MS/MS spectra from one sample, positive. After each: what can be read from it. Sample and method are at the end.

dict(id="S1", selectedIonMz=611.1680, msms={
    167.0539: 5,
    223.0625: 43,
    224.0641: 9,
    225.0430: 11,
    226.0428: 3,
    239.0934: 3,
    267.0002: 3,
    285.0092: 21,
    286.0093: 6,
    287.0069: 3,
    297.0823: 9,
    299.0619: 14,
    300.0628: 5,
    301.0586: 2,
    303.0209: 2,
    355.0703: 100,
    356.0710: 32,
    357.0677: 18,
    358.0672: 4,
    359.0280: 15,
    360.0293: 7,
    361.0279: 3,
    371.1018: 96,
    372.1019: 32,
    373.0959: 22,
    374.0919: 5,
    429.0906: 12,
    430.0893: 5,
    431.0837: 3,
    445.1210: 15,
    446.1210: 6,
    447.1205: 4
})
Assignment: Reads as siloxane background ion. Estimated probability 0.95. tR 5.8 min.

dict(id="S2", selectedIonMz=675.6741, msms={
    162.9070: 3,
    181.1569: 3,
    212.1990: 2,
    223.2070: 3,
    224.0669: 3,
    225.0484: 3,
    228.2249: 2,
    235.1145: 3,
    235.2611: 2,
    240.2383: 2,
    254.2520: 2,
    261.2416: 3,
    271.9948: 3,
    303.3091: 6,
    321.3163: (7, "C22H41O+"),
    322.2988: 2,
    337.0522: 2,
    337.1023: 16,
    338.1091: 3,
    338.3416: (100, "C22H44NO+"),
    338.6678: 2,
    339.3484: 14,
    340.3424: 4,
    346.8301: 2,
    351.7248: 2,
    351.9031: 3,
    360.3240: 3,
    365.1343: 24,
    367.2049: 2,
    389.8015: 2,
    394.3363: 2,
    415.3570: 4,
    418.0257: 2,
    495.0284: 3,
    659.3491: 2,
    673.4284: 2
})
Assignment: Likely the lipid FA 22:1 amide (C22H43NO, [2M+H]+). Another ion of the same compound would help confirm this. Estimated probability 0.71. tR 5.9 min.

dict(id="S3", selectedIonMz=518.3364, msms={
    109.1034: 7,
    138.0061: 7,
    141.1608: 7,
    171.0122: 11,
    205.0720: 10,
    223.1156: 7,
    228.9956: 7,
    230.9946: 12,
    235.0525: 11,
    235.9688: 6,
    267.1704: 8,
    291.1162: (21, "C16H20O3P+"),
    299.0610: 10,
    309.1379: 7,
    337.0957: 7,
    347.1413: (11, "C19H24O4P+"),
    347.1772: (61, "C20H28O3P+"),
    348.1770: 39,
    349.1855: 12,
    403.2381: (82, "C24H36O3P+"),
    404.2437: 33,
    415.0565: 7,
    455.9916: 7,
    458.8745: 6,
    459.3020: (100, "C28H44O3P+ (C2H5NO lost)"),
    460.3097: 28,
    475.3889: 15,
    476.3964: 17,
    477.1837: 6,
    481.2949: 8,
    482.2771: 9,
    487.8184: 6,
    495.6537: 8,
    503.1311: 11,
    503.4626: 6,
    505.3269: 7
})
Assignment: Tentative composition C30H49NO4P+. This scan alone may not settle the call. Estimated probability 0.73. tR 6.0 min.
Structure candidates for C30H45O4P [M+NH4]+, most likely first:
CC(=O)OP(Oc1ccc(C(C)(C)C)cc1C(C)(C)C)Oc1ccc(C(C)(C)C)cc1C(C)(C)C (in silico): 12%
other: 88%

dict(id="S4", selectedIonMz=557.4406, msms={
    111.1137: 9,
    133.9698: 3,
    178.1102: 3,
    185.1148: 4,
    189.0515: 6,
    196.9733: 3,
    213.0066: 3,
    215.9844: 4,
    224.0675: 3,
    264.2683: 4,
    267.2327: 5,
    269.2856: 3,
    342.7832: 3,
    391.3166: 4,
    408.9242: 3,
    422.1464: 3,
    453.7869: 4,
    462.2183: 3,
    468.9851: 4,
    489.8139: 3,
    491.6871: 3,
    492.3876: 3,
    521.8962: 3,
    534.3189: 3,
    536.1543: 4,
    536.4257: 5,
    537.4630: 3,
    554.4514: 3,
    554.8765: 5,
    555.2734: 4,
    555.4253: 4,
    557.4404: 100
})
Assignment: Tentative composition C30H62NaO7+. Another ion of the same compound would help confirm this. tR 6.0 min.

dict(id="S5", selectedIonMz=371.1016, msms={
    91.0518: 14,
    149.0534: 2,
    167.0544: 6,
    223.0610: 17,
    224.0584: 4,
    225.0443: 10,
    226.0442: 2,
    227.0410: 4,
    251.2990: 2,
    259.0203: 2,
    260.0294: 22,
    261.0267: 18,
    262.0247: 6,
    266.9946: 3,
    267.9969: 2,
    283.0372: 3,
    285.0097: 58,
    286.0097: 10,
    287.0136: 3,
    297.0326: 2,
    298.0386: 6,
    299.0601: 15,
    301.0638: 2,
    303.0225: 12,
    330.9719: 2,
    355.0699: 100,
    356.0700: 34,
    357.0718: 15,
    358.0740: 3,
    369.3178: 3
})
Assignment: Reads as siloxane background ion. Estimated probability 0.95. tR 6.1 min.

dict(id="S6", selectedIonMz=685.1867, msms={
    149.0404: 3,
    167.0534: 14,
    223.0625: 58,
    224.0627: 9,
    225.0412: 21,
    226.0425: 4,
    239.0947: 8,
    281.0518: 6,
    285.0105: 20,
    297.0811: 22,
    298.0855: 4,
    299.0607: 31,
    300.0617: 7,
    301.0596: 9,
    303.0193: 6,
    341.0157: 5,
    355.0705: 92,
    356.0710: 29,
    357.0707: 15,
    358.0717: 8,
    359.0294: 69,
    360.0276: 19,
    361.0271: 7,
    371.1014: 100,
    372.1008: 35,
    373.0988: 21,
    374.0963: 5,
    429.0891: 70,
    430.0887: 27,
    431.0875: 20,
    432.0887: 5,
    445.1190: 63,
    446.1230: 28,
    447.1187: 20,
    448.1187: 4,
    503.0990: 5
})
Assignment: Reads as siloxane background ion. Estimated probability 0.95. tR 6.1 min.

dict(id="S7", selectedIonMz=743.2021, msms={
    149.0415: 10,
    150.0430: 14,
    167.0570: 13,
    215.0585: 7,
    221.0849: 8,
    225.0437: 26,
    239.0939: 30,
    240.0957: 10,
    267.0004: 9,
    281.0862: (7, "C10H17O9+"),
    292.9729: 7,
    299.0598: (100, "C9H15O11+"),
    300.0678: 11,
    301.0589: 18,
    344.9679: 14,
    355.0703: 29,
    356.0717: 8,
    356.0922: 9,
    359.0302: 26,
    360.0196: 7,
    393.3871: 6,
    409.1714: (10, "C17H29O11+"),
    415.0380: (21, "C12H15O16+"),
    417.0372: (15, "C8H17O19+"),
    418.9921: (9, "C10H11O18+"),
    429.0899: (23, "C14H21O15+"),
    430.0917: 22,
    431.0831: 14,
    432.0837: 12,
    433.2975: 35,
    469.2982: 8,
    503.1073: (34, "C13H27O20+"),
    504.1047: 35,
    505.1049: (21, "C16H25O18+"),
    505.9626: 7,
    620.7285: 7
})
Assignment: Tentative composition C32H39O20+. Estimated probability 0.55. tR 6.2 min.

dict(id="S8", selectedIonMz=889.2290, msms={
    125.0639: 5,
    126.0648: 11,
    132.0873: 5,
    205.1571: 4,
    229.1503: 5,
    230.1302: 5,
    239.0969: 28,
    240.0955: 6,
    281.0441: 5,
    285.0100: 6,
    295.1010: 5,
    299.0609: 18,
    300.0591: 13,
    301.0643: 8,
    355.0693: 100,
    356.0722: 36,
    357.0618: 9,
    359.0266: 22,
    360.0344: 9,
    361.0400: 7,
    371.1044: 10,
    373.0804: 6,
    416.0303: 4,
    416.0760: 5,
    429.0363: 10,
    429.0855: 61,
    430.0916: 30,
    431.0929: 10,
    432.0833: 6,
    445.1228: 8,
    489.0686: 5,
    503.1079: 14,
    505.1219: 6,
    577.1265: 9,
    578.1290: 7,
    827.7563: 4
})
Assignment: Reads as siloxane background ion. Estimated probability 0.95. tR 6.5 min.

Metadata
Organism: Homo sapiens
Mass spectrometer: maXis
Run type: standard
Title: DrugMetabolism
Accession: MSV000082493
